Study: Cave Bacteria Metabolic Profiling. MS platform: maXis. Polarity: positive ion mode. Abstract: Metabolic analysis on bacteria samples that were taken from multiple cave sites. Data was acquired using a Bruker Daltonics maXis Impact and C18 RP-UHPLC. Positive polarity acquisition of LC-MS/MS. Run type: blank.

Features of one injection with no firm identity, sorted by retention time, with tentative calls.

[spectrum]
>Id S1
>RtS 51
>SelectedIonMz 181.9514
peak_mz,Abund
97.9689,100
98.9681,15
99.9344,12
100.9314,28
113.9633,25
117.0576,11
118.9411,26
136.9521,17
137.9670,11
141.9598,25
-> Reads as inorganic or metal-containing ion. Confidence 0.80.

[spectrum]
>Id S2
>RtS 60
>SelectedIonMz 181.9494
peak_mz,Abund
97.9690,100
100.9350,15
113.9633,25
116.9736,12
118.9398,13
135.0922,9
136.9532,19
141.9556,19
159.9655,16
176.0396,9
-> Reads as inorganic or metal-containing ion. This scan alone may not settle the call. Confidence 0.78.

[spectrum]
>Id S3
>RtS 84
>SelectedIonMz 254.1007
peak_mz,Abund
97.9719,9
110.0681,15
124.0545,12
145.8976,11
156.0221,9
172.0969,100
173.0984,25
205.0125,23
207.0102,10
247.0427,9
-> Formula candidates: C12H16NO5+ 0.09.

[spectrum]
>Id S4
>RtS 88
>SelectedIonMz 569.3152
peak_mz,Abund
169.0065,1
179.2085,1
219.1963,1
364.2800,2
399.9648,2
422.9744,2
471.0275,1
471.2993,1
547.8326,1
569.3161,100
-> Tentative composition C24H50NaO13+. This ion alone may not settle the call.

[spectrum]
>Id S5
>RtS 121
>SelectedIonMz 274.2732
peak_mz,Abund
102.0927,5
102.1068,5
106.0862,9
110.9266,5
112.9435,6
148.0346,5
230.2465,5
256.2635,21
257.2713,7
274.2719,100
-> Tentative composition C16H36NO2+.

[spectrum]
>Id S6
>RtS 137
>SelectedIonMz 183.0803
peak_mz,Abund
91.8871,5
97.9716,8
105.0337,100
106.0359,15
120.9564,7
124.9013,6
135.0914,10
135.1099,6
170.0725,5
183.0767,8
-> C13H11O+; most likely C13H10O as [M+H]+. No structure assigned. Confidence 0.88.
Fragment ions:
  105.0337: C7H5O+ (loss of C6H6)
Structure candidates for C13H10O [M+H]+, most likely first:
  Benzophenone, O=C(c1ccccc1)c1ccccc1 (43%)
  not listed (57%)

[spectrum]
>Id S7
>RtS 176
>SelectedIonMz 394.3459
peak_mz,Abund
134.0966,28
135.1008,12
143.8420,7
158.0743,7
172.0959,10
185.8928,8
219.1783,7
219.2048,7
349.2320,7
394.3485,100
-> [M+H]+ of C28H43N; best candidate, uncertain: DODPA, CC(C)(C)CC(C)(C)c1ccc(Nc2ccc(C(C)(C)CC(C)(C)C)cc2)cc1.

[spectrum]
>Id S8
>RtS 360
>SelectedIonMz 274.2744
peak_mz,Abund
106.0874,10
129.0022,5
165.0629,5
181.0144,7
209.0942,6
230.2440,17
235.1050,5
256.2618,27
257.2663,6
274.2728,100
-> Tentative composition C16H36NO2+.

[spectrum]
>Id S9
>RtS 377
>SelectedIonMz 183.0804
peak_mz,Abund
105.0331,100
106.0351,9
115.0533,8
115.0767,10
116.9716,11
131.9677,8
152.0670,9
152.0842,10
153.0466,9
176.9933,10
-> C13H11O+; most likely C13H10O as [M+H]+. No structure assigned. Confidence 0.87.
Fragment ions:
  105.0331: C7H5O+ (loss of C6H6)
  115.0533: C9H7+ (loss of C4H4O)
Structure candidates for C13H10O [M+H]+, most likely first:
  Benzophenone, O=C(c1ccccc1)c1ccccc1 (43%)
  Atractylodin, CC=CC#CC#CC=Cc1ccco1 (10%)
  2-(3-phenylpropa-1,2-dienyl)furan, C(=Cc1ccccc1)=Cc1ccco1 (8%)
  not listed (39%)

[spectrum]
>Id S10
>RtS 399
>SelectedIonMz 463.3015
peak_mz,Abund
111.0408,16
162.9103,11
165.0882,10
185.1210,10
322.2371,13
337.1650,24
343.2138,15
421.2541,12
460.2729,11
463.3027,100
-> Formula candidates: C22H43N2O8+ 0.08. Precursor loses C3H6 to 421.2541.

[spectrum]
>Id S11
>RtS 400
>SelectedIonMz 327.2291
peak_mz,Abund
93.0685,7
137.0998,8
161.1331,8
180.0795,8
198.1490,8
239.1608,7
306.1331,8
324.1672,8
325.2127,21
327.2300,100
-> Composition C20H32NaO2+; not identified further. This ion alone may not settle the call.

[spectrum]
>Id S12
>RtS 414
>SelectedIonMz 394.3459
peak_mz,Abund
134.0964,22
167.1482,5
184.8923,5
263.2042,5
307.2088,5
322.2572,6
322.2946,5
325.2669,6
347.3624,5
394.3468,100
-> Likely DODPA, CC(C)(C)CC(C)(C)c1ccc(Nc2ccc(C(C)(C)CC(C)(C)C)cc2)cc1 (C28H43N, [M+H]+).

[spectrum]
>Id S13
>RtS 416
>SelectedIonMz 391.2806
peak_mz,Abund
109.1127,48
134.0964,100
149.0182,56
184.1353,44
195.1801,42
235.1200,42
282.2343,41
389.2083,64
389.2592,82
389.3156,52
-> Tentative composition C24H39O4+. This scan alone may not settle the call. Much of the strong signal is not assigned to this ion.

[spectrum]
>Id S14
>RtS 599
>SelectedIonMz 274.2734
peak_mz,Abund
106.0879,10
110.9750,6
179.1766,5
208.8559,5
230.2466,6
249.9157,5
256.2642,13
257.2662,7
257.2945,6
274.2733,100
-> Tentative composition C16H36NO2+.

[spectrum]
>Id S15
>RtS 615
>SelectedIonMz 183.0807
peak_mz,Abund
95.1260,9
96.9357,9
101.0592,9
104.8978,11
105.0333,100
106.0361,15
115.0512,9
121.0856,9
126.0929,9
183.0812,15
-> Tentative composition C13H11O+. Confidence 0.69.
Fragment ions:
  105.0333: C7H5O+ (loss of C6H6)
  183.0812: precursor
Structure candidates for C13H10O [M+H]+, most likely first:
  Benzophenone, O=C(c1ccccc1)c1ccccc1 (30%)
  Atractylodin, CC=CC#CC#CC=Cc1ccco1 (19%)
  not listed (51%)
